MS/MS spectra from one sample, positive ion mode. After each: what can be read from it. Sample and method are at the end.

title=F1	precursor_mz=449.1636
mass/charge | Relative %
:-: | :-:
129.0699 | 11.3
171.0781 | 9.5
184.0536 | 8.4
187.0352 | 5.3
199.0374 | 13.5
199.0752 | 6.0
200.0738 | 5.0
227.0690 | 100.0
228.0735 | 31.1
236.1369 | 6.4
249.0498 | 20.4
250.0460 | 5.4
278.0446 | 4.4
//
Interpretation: Likely metal adduct ion. Eluted at 7.1 min.

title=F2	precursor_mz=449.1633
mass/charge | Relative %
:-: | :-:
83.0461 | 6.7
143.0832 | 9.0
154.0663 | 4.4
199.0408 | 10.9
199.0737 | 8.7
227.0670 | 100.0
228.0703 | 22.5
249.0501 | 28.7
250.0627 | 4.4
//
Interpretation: Likely metal adduct ion. Eluted at 6.9 min.

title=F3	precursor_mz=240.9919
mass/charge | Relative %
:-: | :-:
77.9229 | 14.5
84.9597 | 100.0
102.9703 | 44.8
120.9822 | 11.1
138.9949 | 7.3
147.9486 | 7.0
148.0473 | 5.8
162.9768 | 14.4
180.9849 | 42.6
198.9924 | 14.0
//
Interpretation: Likely inorganic or metal-containing ion. Eluted at 7.9 min.

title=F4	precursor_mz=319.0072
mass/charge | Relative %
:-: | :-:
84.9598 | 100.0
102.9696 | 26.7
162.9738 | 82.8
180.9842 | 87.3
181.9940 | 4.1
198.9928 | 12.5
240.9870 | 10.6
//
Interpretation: Likely inorganic or metal-containing ion. Eluted at 8.0 min.

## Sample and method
Instrument: Maxis II HD Bruker q-TOF
Run details: material: 5,6-dimethoxyfuro[2,3-h]chromen-2-one; run type: standard
Title: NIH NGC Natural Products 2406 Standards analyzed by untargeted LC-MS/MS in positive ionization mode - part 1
